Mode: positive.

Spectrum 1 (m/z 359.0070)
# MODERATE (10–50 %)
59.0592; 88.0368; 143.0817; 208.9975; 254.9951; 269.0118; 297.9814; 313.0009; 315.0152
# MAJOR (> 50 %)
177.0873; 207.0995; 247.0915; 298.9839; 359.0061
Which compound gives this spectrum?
Neutral losses: CH2O2 to 313.0009. Fragments with one fitting formula: 59.0592 C2H7N2+. No confident formula. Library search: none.

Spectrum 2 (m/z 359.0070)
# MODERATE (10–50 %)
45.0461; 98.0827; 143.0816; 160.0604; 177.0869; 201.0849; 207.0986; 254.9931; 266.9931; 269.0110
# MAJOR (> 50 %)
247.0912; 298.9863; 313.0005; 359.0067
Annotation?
Neutral losses: CH2O2 to 313.0005, C2H4O2 to 298.9863. No confident formula. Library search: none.

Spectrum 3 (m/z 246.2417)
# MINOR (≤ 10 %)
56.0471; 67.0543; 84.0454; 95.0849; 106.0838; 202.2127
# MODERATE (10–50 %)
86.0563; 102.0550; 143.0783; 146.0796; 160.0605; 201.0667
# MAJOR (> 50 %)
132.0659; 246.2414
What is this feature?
Tentative composition C14H32NO2+. This spectrum alone may not be enough to confirm it. Much of the strong signal is not assigned to this ion.

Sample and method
Species: Homo sapiens
Instrument: 6545 Q-TOF LC/MS
Dataset: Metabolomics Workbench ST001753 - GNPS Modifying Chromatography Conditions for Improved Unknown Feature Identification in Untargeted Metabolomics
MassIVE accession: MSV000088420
